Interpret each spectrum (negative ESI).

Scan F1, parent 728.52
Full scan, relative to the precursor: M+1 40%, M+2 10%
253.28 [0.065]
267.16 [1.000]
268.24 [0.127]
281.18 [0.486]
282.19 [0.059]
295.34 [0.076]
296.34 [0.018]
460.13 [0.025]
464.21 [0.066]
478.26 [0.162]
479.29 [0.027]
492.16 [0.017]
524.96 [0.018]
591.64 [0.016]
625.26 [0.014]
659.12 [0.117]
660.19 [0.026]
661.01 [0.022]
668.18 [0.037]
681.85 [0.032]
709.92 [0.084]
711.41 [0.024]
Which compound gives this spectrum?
Ion formula probably C40H75NO8P-. The call may need more than this one scan. Estimated probability 0.77. It comes off at 4145 s. CE 35.

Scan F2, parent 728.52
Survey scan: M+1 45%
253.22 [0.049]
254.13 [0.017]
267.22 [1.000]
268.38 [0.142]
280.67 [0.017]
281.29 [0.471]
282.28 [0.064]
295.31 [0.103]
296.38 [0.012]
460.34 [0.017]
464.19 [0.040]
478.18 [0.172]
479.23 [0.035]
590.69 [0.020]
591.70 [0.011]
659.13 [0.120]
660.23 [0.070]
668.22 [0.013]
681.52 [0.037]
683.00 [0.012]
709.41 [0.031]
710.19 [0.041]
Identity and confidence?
Ion formula probably C40H75NO8P-. The call may need more than this one scan. It comes off at 4071 s. CE 35.

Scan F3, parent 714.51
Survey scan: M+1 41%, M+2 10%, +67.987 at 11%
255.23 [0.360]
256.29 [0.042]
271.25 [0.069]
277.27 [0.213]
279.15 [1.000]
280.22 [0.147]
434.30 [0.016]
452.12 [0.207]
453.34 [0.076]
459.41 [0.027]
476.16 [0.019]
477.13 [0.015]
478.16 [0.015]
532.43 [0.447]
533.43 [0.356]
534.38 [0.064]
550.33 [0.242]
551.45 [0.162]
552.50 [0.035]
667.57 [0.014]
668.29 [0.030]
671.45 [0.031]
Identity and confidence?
Ion formula probably C39H73NO8P-. The call may need more than this one scan. Estimated probability 0.64. It comes off at 4265 s. CE 35.

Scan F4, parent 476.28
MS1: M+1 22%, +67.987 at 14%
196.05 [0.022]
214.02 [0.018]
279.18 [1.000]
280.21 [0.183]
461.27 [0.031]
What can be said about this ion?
Ion formula probably C23H43NO7P-. The call may need more than this one scan. Estimated probability 0.73. It comes off at 4072 s. CE 35.

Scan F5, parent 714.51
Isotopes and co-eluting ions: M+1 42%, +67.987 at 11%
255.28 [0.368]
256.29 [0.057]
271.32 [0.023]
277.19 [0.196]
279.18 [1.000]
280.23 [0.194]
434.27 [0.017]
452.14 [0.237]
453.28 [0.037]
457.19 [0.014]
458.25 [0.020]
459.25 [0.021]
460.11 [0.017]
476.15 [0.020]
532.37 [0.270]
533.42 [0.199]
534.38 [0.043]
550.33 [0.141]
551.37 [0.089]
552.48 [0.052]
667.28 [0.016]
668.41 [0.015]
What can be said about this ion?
Ion formula probably C39H73NO8P-. The call may need more than this one scan. Estimated probability 0.54. It comes off at 4237 s. CE 35.

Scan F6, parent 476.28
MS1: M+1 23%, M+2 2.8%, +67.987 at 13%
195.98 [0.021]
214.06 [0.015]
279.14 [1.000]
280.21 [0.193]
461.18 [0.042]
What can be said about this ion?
Ion formula probably C23H43NO7P-. The call may need more than this one scan. It comes off at 4080 s. CE 35.

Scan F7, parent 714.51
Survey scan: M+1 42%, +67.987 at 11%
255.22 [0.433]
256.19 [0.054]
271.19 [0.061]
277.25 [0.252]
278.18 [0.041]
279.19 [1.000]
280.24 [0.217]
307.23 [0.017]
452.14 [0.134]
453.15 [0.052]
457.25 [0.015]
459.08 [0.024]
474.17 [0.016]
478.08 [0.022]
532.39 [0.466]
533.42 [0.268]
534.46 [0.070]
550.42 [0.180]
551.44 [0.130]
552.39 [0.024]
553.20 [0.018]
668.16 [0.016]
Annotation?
Ion formula probably C39H73NO8P-. The call may need more than this one scan. Estimated probability 0.52. It comes off at 4268 s. CE 35.

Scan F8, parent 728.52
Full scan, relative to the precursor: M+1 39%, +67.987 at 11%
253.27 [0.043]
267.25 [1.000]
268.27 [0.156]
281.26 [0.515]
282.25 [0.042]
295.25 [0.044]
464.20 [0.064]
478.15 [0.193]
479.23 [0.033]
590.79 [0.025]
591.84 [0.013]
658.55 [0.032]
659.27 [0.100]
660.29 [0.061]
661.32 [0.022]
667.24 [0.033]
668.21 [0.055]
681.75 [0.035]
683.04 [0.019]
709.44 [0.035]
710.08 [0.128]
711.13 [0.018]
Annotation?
Ion formula probably C40H75NO8P-. The call may need more than this one scan. It comes off at 4240 s. CE 35.

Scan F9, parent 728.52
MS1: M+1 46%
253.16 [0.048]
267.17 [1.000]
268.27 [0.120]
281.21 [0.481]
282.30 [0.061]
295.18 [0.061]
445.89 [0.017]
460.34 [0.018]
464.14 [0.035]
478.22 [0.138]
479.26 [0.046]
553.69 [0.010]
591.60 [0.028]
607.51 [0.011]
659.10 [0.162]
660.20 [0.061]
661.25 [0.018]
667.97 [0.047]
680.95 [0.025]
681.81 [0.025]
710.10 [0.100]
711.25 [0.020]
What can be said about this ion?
Ion formula probably C40H75NO8P-. The call may need more than this one scan. It comes off at 4135 s. CE 35.

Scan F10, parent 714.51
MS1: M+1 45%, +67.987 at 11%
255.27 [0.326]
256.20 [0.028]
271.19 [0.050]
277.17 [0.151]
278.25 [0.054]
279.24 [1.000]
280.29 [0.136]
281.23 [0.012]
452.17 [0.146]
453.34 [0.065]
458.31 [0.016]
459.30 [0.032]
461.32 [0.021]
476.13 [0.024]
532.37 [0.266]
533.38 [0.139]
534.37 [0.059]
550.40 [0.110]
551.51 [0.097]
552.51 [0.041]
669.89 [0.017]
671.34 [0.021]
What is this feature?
Ion formula probably C39H73NO8P-. The call may need more than this one scan. Estimated probability 0.63. It comes off at 4318 s. CE 35.

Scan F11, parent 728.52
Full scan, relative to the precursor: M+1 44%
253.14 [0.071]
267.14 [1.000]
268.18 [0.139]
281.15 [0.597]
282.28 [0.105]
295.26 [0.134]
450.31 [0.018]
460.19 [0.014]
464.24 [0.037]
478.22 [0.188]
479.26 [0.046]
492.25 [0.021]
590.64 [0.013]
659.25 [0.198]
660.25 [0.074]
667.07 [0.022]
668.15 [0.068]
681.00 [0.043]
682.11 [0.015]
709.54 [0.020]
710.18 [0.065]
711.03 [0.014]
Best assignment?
Ion formula probably C40H75NO8P-. The call may need more than this one scan. Estimated probability 0.78. It comes off at 4080 s. CE 35.

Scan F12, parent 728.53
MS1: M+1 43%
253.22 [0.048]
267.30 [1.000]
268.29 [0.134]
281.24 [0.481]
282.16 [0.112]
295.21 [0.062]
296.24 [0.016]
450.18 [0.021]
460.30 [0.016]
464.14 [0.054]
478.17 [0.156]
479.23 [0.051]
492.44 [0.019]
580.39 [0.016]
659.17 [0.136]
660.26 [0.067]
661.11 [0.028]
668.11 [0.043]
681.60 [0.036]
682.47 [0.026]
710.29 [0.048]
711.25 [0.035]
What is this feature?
Ion formula probably C40H75NO8P-. The call may need more than this one scan. It comes off at 4097 s. CE 35.

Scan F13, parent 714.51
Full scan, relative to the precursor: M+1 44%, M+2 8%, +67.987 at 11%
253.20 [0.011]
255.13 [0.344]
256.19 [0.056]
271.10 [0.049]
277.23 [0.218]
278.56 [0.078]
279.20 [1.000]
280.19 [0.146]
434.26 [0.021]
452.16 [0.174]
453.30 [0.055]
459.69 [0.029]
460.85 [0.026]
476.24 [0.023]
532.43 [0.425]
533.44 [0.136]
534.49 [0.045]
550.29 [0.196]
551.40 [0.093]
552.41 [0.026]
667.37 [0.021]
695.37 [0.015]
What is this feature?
Ion formula probably C39H73NO8P-. The call may need more than this one scan. Estimated probability 0.59. It comes off at 4245 s. CE 35.

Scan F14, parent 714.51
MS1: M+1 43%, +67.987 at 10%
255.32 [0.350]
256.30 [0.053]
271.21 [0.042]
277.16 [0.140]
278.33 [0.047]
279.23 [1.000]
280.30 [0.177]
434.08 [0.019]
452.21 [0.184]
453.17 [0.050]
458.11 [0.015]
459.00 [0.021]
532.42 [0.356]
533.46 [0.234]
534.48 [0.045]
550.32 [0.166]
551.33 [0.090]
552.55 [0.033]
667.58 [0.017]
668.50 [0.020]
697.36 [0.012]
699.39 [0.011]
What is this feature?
Ion formula probably C39H73NO8P-. The call may need more than this one scan. It comes off at 4309 s. CE 35.

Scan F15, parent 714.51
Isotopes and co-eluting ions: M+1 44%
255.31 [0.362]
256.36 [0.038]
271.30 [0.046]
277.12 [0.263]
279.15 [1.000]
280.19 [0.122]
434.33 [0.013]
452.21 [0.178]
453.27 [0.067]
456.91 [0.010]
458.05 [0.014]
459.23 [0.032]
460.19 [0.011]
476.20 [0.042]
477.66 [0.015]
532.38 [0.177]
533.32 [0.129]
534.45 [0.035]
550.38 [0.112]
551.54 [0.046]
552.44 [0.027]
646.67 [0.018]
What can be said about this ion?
Ion formula probably C39H73NO8P-. The call may need more than this one scan. Estimated probability 0.50. It comes off at 4224 s. CE 35.

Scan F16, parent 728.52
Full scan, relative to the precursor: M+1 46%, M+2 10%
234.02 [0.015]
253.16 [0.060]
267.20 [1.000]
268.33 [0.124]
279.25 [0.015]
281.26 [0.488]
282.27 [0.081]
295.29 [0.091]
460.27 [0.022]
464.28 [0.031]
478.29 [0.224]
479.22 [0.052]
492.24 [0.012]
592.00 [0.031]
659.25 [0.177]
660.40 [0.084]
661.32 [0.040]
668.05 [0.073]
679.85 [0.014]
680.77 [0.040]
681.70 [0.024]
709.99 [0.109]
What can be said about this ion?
Ion formula probably C40H75NO8P-. The call may need more than this one scan. It comes off at 4162 s. CE 35.

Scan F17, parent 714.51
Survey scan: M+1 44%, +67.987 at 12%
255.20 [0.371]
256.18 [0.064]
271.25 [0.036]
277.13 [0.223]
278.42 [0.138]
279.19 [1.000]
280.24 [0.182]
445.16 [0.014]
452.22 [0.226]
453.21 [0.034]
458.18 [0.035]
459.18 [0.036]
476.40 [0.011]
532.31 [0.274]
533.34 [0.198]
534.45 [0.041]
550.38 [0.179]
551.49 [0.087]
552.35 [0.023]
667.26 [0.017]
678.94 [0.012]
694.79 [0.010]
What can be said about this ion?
Ion formula probably C39H73NO8P-. The call may need more than this one scan. Estimated probability 0.58. It comes off at 4242 s. CE 35.

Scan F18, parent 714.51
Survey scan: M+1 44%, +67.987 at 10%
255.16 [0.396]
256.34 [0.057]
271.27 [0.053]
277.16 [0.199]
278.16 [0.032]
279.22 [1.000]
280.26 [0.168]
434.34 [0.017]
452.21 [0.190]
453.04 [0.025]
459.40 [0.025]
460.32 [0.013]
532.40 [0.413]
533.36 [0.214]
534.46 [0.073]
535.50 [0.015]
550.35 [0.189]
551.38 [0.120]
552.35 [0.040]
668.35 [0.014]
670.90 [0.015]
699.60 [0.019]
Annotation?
Ion formula probably C39H73NO8P-. The call may need more than this one scan. Estimated probability 0.50. It comes off at 4305 s. CE 35.

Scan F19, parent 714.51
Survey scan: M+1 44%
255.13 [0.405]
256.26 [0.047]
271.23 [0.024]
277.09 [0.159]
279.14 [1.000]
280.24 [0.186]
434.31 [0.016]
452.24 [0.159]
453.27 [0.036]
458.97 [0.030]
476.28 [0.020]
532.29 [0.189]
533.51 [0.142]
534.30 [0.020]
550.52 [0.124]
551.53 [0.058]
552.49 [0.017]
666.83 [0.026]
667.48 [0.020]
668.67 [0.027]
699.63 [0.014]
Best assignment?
Ion formula probably C39H73NO8P-. The call may need more than this one scan. Estimated probability 0.59. It comes off at 4221 s. CE 35.

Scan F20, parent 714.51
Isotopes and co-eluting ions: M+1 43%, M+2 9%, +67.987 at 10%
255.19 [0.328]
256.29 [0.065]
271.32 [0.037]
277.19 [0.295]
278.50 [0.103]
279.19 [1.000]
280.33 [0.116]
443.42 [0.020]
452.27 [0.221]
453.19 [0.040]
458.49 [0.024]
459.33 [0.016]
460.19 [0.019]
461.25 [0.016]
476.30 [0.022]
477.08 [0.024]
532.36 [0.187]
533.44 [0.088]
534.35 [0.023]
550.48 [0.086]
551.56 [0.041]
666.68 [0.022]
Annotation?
Ion formula probably C39H73NO8P-. The call may need more than this one scan. It comes off at 4212 s. CE 35.

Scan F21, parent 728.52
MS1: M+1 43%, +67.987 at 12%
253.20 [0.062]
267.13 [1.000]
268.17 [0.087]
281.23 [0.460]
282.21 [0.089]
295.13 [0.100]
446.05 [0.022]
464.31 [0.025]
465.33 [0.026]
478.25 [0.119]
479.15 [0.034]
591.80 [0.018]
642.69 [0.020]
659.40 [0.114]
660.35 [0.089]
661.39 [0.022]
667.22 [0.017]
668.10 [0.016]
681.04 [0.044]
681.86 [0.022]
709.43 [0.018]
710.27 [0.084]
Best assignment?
Ion formula probably C40H75NO8P-. The call may need more than this one scan. It comes off at 4275 s. CE 35.

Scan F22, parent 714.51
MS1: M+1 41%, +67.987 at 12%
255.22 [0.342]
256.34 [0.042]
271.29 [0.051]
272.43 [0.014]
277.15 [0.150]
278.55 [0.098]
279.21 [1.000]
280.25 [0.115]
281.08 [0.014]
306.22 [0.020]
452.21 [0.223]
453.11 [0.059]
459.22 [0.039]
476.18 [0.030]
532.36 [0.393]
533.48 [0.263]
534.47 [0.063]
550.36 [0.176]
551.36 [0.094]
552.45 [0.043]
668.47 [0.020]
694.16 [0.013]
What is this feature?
Ion formula probably C39H73NO8P-. The call may need more than this one scan. Estimated probability 0.53. It comes off at 4298 s. CE 35.

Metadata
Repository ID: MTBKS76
